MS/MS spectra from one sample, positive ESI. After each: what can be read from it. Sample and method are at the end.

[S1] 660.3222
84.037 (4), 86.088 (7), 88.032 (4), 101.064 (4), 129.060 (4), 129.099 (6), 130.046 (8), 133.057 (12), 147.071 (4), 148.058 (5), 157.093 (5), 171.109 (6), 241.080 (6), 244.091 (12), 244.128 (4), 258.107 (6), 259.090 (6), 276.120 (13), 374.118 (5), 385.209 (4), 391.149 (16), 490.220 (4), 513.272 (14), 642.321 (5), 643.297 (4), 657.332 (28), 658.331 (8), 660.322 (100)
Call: C27H46N7O12+; most likely C27H45N7O12 as [M+H]+. No structure assigned. Class: Polypeptides. Observed at 2.0 min.
Peak assignments: 660.322 = C27H46N7O12+ precursor; 391.149 = C19H23N2O7+; 374.118 = C14H20N3O9+; 258.107 = C10H16N3O5+; 244.128 = C10H18N3O4+; 244.091 = C9H14N3O5+

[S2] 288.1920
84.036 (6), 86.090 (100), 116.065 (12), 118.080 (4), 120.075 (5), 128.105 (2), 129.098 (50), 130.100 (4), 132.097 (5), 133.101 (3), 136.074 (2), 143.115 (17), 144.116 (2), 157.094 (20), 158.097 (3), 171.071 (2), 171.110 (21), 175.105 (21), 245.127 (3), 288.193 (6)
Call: Ion formula probably C13H26N3O4+. A better scan would help confirm this. Some main peaks are unassigned, so the spectrum may be mixed. Observed at 2.1 min.

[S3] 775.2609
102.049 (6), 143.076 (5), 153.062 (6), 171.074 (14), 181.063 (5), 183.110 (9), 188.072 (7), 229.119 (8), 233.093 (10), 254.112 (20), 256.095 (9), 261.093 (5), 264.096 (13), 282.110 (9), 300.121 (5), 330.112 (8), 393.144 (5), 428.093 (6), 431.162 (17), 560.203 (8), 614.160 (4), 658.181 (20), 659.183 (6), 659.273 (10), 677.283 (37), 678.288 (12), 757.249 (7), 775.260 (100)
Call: Neutral losses: H2O to 757.249, H3PO4 to 677.283. Observed at 2.1 min.

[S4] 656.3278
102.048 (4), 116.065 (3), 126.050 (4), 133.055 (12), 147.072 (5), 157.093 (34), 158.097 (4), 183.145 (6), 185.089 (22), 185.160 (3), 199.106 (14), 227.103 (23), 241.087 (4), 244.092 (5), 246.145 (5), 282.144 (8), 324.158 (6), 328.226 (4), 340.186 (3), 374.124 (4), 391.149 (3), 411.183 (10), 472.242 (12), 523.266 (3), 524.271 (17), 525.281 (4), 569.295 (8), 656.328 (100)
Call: C28H46N7O11+; most likely C28H45N7O11 as [M+H]+. No structure assigned. Observed at 2.1 min.
Possible structures for C28H45N7O11 [M+H]+ (probability): CCC(C)C(NC(=O)C(CCC(=O)O)NC(=O)C1CCCN1C(=O)C1CCCN1C(=O)C(N)CO)C(=O)NC(CC(N)=O)C(=O)O 0.17; something else 0.83
Peak assignments: 656.328 = C28H46N7O11+ precursor; 524.271 = C24H38N5O8+ (loss of C4H8N2O3); 391.149 = C19H23N2O7+; 185.089 = C6H11N5O2+•

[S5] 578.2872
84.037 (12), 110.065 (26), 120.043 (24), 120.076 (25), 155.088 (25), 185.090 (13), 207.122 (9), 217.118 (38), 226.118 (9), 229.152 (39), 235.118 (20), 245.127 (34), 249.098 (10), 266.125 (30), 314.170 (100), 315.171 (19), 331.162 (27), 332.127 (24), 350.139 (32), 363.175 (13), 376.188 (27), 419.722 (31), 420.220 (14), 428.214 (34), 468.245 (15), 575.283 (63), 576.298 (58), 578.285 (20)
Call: C24H44N5O9S+; most likely C24H43N5O9S as [M+H]+. No structure assigned. Observed at 2.2 min.
Possible structures for C24H43N5O9S [M+H]+ (probability): CC(C)CC(NC(=O)C1CCCN1C(=O)C(CCS(C)=O)NC(=O)C(NC(=O)C(N)C(C)O)C(C)O)C(=O)O (in silico) 0.07; CCC(C)C(NC(=O)C1CCCN1C(=O)C(CCS(C)=O)NC(=O)C(NC(=O)C(N)C(C)O)C(C)O)C(=O)O (in silico) 0.03; something else 0.90
Peak assignments: 578.285 = C24H44N5O9S+ precursor; 363.175 = C15H27N2O8+; 350.139 = C13H24N3O6S+; 332.127 = C13H22N3O5S+; 314.170 = C14H24N3O5+; 245.127 = C14H17N2O2+; 226.118 = C10H16N3O3+; 217.118 = C9H17N2O4+; 155.088 = C9H15S+; 120.076 = C3H10N3O2+; 120.043 = C7H6NO+

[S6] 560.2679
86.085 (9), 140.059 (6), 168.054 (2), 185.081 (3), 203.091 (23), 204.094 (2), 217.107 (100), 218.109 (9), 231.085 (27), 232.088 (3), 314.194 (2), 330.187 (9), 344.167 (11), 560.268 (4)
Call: Ion formula probably C27H38N5O8+. A better scan would help confirm this. Observed at 2.3 min.
Possible structures for C27H37N5O8 [M+H]+ (probability): CC(N)C(=O)N1CCCC1C(=O)NC(Cc1ccccc1)C(=O)N1CCCC1C(=O)NC(CCC(=O)O)C(=O)O 0.48; something else 0.52
Peak assignments: 560.268 = C27H38N5O8+ precursor; 344.167 = C14H24N4O6+•

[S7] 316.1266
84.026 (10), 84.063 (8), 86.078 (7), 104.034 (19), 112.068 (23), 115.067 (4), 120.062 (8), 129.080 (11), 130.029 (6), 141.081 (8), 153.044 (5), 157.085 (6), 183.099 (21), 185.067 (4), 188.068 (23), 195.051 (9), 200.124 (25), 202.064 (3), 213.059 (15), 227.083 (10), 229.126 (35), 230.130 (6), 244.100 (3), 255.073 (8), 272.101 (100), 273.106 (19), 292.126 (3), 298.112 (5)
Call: Ion formula probably C16H18N3O4+. Observed at 2.3 min.

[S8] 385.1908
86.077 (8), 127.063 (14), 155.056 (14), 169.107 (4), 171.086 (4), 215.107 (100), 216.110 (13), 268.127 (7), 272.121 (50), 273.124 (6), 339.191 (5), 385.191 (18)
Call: Tentative formulas, best first: C17H29N4O4S+ (88% of fragment height). Observed at 2.3 min.

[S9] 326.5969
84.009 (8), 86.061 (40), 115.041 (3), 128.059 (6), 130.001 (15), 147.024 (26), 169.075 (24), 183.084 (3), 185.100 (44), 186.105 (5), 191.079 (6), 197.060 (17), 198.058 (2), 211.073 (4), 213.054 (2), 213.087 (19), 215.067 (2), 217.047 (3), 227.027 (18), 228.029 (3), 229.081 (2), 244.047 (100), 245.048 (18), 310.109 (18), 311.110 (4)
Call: Low-mass fragments fit 86.061 C4H8NO+, 84.009 C3H2NO2+. Observed at 2.5 min.

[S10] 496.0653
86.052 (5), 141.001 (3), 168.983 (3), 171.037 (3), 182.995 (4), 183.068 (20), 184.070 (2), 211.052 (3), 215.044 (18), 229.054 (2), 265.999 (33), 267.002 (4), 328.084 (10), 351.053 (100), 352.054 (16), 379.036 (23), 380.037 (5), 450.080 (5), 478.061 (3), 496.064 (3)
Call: Reads as metal adduct ion. Observed at 2.6 min.

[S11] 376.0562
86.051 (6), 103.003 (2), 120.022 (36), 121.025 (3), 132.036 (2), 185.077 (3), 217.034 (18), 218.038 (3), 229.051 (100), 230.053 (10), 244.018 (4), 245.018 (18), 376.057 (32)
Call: Unassigned. Observed at 2.6 min.

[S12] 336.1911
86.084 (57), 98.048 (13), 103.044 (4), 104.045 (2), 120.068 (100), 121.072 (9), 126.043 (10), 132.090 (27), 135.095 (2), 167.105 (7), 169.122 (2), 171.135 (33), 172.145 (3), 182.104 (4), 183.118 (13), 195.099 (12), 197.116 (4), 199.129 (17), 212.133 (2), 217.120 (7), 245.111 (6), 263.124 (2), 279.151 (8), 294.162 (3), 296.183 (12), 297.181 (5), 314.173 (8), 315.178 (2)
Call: Tentative formulas, best first: C17H26N3O4+ (72% of fragment height). Observed at 2.8 min.

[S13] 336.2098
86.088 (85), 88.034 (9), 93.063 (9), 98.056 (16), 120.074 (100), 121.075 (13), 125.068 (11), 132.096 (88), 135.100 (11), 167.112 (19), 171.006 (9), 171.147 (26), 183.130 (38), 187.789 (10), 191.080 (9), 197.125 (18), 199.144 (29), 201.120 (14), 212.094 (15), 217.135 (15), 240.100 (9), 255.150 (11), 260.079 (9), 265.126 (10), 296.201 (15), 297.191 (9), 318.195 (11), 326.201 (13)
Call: Low-mass fragments fit 135.100 C6H15O3+. Observed at 2.8 min.

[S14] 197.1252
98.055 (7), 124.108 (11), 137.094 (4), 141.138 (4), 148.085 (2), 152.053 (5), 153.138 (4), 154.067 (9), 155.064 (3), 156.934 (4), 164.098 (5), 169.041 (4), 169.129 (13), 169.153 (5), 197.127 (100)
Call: Neutral losses: CO to 169.129. Low-mass fragments fit 141.138 C8H17N2+. Observed at 3.0 min.

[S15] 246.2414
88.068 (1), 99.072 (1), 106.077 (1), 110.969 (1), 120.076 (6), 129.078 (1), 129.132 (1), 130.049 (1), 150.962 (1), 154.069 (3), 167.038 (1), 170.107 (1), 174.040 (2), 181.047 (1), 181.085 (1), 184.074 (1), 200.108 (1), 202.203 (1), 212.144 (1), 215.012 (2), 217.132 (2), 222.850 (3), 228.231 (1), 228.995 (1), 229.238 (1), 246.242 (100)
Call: Ion formula probably C14H32NO2+. A better scan would help confirm this. Observed at 3.0 min.

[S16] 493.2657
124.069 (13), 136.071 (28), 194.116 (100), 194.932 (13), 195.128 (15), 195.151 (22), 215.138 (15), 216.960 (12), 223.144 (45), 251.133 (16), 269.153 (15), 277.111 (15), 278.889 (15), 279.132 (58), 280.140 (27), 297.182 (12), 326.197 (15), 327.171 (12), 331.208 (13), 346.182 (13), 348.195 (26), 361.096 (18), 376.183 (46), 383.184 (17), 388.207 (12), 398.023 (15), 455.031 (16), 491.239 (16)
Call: C24H37N4O7+; most likely C24H36N4O7 as [M+H]+. No structure assigned. A better scan would help confirm this. Observed at 3.1 min.
Peak assignments: 388.207 = C17H30N3O7+ (loss of C7H7N); 376.183 = C19H26N3O5+ (loss of C5H11NO2); 348.195 = C23H26NO2+ (loss of CH11N3O5); 346.182 = C23H24NO2+ (loss of CH13N3O5); 327.171 = C19H23N2O3+ (loss of C5H14N2O4); 326.197 = C17H28NO5+ (loss of C7H9N3O2); 280.140 = C11H22NO7+; 279.132 = C14H19N2O4+; 269.153 = C18H21O2+; 251.133 = C8H19N4O5+; 223.144 = C12H19N2O2+; 215.138 = C10H19N2O3+; 136.071 = C3H10N3O3+

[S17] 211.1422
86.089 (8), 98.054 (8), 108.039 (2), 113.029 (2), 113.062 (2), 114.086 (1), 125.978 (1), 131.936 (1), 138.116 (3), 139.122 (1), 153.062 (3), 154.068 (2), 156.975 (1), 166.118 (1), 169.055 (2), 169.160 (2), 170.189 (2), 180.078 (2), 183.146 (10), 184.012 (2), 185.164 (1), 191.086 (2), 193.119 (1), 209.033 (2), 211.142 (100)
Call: Composition C11H19N2O2+; not identified further. A better scan would help confirm this. Observed at 3.1 min.

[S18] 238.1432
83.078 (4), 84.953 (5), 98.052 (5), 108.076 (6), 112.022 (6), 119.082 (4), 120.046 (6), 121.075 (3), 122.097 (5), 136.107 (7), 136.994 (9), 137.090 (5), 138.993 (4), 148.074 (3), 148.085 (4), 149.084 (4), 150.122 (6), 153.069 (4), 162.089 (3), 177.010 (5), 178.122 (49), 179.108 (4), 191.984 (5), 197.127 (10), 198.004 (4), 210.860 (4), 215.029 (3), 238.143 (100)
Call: C13H20NO3+; most likely C13H19NO3 as [M+H]+. No structure assigned. Observed at 3.4 min.

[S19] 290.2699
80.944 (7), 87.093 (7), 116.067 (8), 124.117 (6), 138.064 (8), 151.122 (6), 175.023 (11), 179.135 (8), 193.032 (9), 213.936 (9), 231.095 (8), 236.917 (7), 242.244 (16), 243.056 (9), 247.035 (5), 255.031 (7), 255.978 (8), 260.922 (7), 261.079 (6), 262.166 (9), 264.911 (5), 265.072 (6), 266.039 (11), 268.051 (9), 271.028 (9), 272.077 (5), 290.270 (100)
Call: Ion formula probably C16H36NO3+. A better scan would help confirm this. Observed at 3.4 min.

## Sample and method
Species named by the depositors: Homo sapiens
Mass spectrometer: maXis
Strain: Staphylococcus epidermidis NIHLM015
Extract: SPE, 100% methanol elution
Medium: tryptic soy broth
Method: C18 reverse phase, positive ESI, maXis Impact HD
Material: culture supernatant
Setting: aerobic
Project: HMP cultures full set
